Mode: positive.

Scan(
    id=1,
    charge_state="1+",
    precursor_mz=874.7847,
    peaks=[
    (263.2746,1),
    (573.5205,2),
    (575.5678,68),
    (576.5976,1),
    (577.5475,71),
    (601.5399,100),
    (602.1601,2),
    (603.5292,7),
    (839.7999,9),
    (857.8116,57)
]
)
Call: Composition C55H104NO6+; not identified further. A better scan would help confirm this. RT 27.8 min.

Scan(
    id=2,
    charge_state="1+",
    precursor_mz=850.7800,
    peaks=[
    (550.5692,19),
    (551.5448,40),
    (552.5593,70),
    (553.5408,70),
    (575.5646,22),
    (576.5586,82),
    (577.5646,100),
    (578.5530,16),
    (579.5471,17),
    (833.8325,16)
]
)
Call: Best ion formula, uncertain: C53H102NO6+. What was isolated is the M+2 isotope of that ion. RT 27.8 min.

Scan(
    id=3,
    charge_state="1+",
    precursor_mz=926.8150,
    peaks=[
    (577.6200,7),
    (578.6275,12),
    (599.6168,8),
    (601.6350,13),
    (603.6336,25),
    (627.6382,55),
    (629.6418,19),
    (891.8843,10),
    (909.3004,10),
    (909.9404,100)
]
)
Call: Best ion formula, uncertain: C59H108NO6+. RT 27.9 min.

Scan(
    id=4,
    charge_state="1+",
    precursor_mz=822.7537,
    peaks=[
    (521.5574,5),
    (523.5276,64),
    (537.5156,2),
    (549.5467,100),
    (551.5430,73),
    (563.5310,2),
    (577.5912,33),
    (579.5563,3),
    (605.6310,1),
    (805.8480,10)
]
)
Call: Best ion formula, uncertain: C51H100NO6+. A better scan would help confirm this. RT 27.9 min.

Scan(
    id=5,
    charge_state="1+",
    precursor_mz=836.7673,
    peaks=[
    (523.4916,2),
    (535.5162,2),
    (537.5108,100),
    (549.5129,22),
    (551.5186,11),
    (563.5251,96),
    (565.5042,20),
    (577.5211,48,"C37H69O4+"),
    (591.5388,11),
    (819.8094,14)
]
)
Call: Best ion formula, uncertain: C52H102NO6+. RT 27.9 min.

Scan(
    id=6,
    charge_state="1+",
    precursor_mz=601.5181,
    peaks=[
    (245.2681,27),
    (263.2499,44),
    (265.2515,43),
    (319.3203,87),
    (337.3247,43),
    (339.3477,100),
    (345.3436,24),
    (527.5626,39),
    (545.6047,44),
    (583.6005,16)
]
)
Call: Best ion formula, uncertain: C39H69O4+. A better scan would help confirm this. RT 27.9 min.

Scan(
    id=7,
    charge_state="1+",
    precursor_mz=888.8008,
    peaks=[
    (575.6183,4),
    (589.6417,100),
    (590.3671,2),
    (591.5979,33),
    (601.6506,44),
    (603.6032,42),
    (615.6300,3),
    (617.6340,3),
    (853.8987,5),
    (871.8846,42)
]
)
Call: Best ion formula, uncertain: C56H106NO6+. A better scan would help confirm this. RT 27.9 min.

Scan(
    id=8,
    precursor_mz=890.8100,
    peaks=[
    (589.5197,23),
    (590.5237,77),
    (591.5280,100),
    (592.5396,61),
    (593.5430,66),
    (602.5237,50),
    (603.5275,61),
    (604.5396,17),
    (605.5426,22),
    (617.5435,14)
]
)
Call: Composition C56H106NO6+; not identified further. What was isolated is the M+2 isotope of that ion. RT 28.0 min.

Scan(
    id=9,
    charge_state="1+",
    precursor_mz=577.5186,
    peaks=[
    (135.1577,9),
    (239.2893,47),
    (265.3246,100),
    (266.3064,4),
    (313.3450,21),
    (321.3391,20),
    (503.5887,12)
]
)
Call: Composition C37H69O4+; not identified further. A better scan would help confirm this. RT 28.2 min.

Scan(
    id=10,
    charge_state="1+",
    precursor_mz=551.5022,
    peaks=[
    (95.0854,53,"C7H11+"),
    (97.1010,16,"C7H13+"),
    (109.1012,40,"C8H13+"),
    (111.1169,6,"C8H15+"),
    (123.1170,22,"C9H15+"),
    (137.1328,10,"C10H17+"),
    (151.1484,5,"C11H19+"),
    (221.2269,6,"C16H29+"),
    (239.2374,27,"C16H31O+"),
    (551.5046,100,"C35H67O4+ precursor")
]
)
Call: Composition C35H67O4+; not identified further. Likely class: Glycerolipids. RT 28.2 min.

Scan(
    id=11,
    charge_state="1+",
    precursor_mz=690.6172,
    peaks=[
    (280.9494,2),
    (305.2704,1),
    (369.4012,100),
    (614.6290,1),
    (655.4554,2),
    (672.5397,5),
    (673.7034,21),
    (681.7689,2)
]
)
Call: Best ion formula, uncertain: C47H80NO2+. A better scan would help confirm this. Some main peaks are unassigned, so the spectrum may be mixed. RT 28.3 min.

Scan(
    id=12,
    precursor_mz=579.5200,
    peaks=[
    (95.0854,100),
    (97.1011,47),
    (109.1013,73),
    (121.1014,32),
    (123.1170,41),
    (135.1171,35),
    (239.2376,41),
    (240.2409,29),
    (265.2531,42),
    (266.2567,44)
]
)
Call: Low-mass fragments fit 135.1171 C10H15+, 123.1170 C9H15+, 121.1014 C9H13+, 109.1013 C8H13+, 97.1011 C7H13+, 95.0854 C7H11+. RT 28.3 min.

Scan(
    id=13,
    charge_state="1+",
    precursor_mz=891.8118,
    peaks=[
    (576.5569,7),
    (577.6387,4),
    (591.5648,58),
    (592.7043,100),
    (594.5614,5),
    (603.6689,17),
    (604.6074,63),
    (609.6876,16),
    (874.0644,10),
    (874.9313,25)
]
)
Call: Best ion formula, uncertain: C55H107N2O6+. Another ion of the same compound would help confirm this. RT 28.3 min.

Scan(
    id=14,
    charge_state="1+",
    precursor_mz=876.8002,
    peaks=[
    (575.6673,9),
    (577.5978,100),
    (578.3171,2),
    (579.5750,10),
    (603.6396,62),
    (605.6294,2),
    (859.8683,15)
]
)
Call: Composition C55H106NO6+; not identified further. A better scan would help confirm this. RT 28.3 min.

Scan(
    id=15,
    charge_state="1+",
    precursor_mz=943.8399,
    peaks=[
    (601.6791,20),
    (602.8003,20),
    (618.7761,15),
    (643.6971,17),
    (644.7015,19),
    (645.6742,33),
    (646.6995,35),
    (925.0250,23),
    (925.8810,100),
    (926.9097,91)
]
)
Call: Best ion formula, uncertain: C59H111N2O6+. Another ion of the same compound would help confirm this. RT 28.3 min.

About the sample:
Acquired on: LTQ Velos ETD
Sample: method: LC-MS/MS lipidomics, positive mode; run type: pooled QC
Study: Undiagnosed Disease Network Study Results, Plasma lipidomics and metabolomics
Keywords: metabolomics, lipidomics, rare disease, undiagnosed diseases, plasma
